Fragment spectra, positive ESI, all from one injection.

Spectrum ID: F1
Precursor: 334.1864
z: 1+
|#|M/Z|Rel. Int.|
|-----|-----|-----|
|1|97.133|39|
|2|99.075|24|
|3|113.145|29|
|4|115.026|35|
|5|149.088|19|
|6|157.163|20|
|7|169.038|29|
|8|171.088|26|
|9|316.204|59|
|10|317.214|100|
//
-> Composition C15H28NO7+; not identified further. This scan alone may not settle the call. Some main peaks are unassigned, so the spectrum may be mixed. RT = 3.4 min

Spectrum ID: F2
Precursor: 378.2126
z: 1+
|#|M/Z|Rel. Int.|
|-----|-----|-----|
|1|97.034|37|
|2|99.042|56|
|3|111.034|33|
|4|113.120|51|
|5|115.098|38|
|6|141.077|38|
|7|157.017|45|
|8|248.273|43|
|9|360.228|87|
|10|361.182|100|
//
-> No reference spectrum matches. Formula: undetermined. By mass alone: 141.077 C5H9N4O+, 115.098 C4H11N4+. RT = 3.1 min

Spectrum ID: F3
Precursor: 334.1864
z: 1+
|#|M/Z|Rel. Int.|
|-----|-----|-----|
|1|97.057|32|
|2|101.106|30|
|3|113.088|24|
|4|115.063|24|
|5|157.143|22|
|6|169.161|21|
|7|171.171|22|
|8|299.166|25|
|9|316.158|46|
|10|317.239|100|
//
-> Composition C15H28NO7+; not identified further. This scan alone may not settle the call. Some main peaks are unassigned, so the spectrum may be mixed. RT = 4.5 min

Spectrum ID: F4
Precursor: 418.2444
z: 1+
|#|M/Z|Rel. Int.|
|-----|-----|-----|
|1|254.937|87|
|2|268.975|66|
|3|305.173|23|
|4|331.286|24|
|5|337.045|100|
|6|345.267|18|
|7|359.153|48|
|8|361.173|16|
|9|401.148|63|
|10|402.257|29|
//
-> Tentative composition C20H36NO8+. This scan alone may not settle the call. Some main peaks are unassigned, so the spectrum may be mixed. RT = 2.6 min

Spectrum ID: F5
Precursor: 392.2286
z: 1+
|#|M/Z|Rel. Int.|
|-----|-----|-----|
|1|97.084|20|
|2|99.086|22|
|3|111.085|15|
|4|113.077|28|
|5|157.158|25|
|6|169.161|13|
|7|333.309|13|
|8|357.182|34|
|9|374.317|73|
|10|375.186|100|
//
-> Tentative composition C18H34NO8+. This scan alone may not settle the call. RT = 4.9 min

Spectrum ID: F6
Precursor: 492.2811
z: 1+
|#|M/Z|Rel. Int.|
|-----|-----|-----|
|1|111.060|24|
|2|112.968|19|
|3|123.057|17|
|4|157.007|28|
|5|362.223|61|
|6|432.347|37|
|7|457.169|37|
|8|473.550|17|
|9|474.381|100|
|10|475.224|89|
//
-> Composition C23H42NO10+; not identified further. This scan alone may not settle the call. RT = 2.5 min

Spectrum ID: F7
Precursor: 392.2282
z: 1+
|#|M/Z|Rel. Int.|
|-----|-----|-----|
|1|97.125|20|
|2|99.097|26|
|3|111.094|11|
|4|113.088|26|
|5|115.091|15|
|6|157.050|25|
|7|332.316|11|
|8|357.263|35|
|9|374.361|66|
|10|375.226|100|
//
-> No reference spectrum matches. Formula: undetermined. By mass alone: 157.050 C7H9O4+. RT = 3.3 min

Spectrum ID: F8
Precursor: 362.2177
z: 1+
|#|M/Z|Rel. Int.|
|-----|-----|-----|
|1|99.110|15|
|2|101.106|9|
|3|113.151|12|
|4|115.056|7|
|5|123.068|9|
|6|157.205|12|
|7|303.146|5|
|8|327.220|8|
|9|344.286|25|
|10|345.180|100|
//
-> Composition C17H32NO7+; not identified further. This scan alone may not settle the call. RT = 3.5 min

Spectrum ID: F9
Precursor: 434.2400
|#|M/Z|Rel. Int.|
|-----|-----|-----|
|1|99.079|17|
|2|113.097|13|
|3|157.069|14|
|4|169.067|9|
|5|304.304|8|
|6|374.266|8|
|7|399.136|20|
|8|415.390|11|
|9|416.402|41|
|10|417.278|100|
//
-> Tentative composition C20H36NO9+. This scan alone may not settle the call. Some main peaks are unassigned, so the spectrum may be mixed. RT = 2.5 min

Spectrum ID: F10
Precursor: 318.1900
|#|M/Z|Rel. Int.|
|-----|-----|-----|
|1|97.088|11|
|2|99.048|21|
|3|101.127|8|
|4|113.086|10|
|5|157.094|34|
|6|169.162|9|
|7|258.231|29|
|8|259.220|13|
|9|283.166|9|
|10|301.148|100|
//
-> Composition C15H28NO6+; not identified further. This scan alone may not settle the call. RT = 3.5 min

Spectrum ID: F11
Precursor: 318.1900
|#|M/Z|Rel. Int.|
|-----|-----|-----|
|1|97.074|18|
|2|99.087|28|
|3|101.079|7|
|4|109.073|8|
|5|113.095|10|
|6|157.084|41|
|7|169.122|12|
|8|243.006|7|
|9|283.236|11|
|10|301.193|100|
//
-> Composition C15H28NO6+; not identified further. This scan alone may not settle the call. Some main peaks are unassigned, so the spectrum may be mixed. RT = 2.9 min

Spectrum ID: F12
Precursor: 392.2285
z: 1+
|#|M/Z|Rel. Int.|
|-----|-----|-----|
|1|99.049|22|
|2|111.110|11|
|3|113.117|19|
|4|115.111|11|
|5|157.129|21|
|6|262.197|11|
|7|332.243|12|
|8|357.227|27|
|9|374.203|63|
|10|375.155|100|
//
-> Tentative composition C19H30N5O4+. This scan alone may not settle the call. RT = 3.0 min

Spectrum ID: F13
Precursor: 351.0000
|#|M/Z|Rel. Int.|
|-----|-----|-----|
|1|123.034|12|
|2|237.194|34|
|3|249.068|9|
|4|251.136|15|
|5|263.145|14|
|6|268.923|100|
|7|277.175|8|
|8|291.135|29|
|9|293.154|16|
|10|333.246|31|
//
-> Likely salt cluster ion: C8H12O8Na5+. This scan alone may not settle the call. Estimated probability 0.81. RT = 2.7 min

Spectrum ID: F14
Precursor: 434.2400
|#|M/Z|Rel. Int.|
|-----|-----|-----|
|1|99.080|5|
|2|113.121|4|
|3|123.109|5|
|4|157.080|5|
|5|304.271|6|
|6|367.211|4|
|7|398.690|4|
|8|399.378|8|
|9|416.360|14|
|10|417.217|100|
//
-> Tentative composition C20H36NO9+. This scan alone may not settle the call. RT = 4.2 min

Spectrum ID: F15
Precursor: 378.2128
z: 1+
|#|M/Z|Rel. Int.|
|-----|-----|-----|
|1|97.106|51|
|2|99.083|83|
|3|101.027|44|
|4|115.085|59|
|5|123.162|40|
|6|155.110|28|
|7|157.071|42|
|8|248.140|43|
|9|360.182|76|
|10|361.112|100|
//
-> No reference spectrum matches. Formula: undetermined. RT = 4.3 min

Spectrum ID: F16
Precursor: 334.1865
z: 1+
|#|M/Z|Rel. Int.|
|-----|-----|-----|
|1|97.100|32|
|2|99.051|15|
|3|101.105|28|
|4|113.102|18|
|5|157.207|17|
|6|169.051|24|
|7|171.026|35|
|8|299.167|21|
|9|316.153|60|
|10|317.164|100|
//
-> Tentative composition C15H28NO7+. This scan alone may not settle the call. RT = 3.0 min

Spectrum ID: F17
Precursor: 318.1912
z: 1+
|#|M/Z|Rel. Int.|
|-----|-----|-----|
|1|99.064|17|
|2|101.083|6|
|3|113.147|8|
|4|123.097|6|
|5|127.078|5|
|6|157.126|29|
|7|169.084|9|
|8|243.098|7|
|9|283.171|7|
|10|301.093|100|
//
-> Composition C15H28NO6+; not identified further. This scan alone may not settle the call. Some main peaks are unassigned, so the spectrum may be mixed. RT = 4.4 min

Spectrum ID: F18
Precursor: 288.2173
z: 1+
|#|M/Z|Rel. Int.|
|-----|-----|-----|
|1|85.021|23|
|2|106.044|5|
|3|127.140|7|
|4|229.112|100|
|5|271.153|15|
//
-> Tentative composition C15H30NO4+. This scan alone may not settle the call. RT = 2.9 min

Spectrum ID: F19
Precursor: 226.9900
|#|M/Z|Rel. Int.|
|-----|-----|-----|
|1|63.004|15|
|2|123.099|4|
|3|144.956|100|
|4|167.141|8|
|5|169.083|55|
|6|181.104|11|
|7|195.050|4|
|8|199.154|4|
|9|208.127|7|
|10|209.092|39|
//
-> Reads as inorganic or metal-containing ion. This scan alone may not settle the call. Estimated probability 0.78. RT = 2.7 min

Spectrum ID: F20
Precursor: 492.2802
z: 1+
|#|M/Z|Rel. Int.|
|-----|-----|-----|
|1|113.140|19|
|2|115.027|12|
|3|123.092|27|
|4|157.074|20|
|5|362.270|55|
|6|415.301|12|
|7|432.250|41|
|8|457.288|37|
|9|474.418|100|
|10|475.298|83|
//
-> Composition C23H42NO10+; not identified further. This scan alone may not settle the call. RT = 3.7 min

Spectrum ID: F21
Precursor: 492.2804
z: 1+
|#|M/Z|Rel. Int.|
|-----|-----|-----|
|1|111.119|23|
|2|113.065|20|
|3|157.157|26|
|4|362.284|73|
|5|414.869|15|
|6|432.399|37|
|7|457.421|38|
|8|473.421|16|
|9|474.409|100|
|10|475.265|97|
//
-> Composition C23H42NO10+; not identified further. This scan alone may not settle the call. RT = 4.7 min

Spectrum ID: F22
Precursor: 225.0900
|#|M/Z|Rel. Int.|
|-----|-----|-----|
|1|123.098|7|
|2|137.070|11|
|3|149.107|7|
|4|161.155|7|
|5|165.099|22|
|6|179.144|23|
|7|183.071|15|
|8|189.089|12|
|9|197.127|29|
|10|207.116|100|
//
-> Composition C15H13O2+; not identified further. This scan alone may not settle the call. Some main peaks are unassigned, so the spectrum may be mixed. RT = 4.6 min

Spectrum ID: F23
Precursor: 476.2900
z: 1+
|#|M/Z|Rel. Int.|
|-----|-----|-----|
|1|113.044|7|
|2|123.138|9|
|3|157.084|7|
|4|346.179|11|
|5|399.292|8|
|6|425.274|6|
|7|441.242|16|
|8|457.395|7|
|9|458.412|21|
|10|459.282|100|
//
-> Tentative composition C29H38N3O3+. This scan alone may not settle the call. Some main peaks are unassigned, so the spectrum may be mixed. RT = 3.0 min

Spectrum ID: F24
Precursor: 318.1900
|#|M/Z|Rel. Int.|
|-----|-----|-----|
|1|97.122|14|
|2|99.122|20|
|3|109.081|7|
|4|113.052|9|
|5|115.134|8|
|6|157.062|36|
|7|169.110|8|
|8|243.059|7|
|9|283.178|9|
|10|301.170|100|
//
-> Composition C15H28NO6+; not identified further. This scan alone may not settle the call. Some main peaks are unassigned, so the spectrum may be mixed. RT = 4.9 min

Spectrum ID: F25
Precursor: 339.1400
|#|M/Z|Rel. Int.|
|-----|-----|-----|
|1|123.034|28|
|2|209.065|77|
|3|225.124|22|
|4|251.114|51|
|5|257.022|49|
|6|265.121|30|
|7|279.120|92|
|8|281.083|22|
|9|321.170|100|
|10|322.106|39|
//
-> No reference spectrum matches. Formula: undetermined. Precursor loses C2H4O2 to 279.120. RT = 2.8 min

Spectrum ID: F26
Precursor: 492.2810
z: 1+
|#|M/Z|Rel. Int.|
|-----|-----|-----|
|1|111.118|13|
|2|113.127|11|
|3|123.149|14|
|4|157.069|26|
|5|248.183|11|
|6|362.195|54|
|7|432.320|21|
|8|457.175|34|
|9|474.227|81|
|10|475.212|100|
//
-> Composition C23H42NO10+; not identified further. This scan alone may not settle the call. RT = 3.1 min

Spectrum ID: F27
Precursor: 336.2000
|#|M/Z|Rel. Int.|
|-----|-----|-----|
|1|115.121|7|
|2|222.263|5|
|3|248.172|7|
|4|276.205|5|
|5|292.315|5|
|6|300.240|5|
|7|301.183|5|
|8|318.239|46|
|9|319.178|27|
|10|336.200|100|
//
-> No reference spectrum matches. Formula: undetermined. RT = 3.4 min

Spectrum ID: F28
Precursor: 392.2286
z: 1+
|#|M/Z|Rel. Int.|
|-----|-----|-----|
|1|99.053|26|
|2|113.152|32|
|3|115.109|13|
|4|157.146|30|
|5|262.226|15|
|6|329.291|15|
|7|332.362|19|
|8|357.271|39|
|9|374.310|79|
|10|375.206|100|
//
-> Tentative composition C18H34NO8+. This scan alone may not settle the call. RT = 3.9 min

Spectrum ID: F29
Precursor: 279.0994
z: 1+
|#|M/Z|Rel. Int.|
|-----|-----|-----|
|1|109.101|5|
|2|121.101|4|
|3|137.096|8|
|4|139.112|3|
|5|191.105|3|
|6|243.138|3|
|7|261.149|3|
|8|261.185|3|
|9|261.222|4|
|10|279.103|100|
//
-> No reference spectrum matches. Formula: undetermined. By mass alone: 137.096 C9H13O+, 121.101 C9H13+, 109.101 C8H13+. RT = 4.4 min

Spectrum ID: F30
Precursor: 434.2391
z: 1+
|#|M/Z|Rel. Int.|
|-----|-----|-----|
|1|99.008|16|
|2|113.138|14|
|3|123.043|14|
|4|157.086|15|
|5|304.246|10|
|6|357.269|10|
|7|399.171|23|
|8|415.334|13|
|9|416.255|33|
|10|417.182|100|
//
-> Tentative composition C20H36NO9+. This scan alone may not settle the call. RT = 4.6 min

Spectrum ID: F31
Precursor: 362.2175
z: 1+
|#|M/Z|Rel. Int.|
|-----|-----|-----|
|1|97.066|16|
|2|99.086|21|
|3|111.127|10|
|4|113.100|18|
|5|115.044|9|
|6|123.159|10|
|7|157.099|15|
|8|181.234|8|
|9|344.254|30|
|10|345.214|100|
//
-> Composition C17H32NO7+; not identified further. This scan alone may not settle the call. RT = 2.4 min

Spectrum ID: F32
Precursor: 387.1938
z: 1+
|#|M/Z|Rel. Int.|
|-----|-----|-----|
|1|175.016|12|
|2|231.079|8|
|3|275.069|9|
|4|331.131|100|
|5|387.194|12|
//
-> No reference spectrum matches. Tentative formulas, best first: C19H32O6P+, score 0.18. Precursor loses C4H8 to 331.131. RT = 4.6 min

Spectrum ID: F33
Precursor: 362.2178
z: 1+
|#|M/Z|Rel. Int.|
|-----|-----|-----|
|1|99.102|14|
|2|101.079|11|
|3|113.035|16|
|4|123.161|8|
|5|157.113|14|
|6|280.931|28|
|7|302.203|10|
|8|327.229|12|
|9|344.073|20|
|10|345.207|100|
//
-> Composition C17H32NO7+; not identified further. This scan alone may not settle the call. RT = 2.8 min

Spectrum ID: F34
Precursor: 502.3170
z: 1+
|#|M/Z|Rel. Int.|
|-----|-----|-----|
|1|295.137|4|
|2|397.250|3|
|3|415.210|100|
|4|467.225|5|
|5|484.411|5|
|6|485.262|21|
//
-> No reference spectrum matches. Tentative formulas, best first: C29H44NO6+, score 0.09. RT = 4.0 min

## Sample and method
Source: Homo sapiens
Mass spectrometer: LTQ Velos ETD
Material: blood plasma
Clinical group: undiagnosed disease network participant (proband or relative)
Method: LC-MS/MS lipidomics, positive mode
Study: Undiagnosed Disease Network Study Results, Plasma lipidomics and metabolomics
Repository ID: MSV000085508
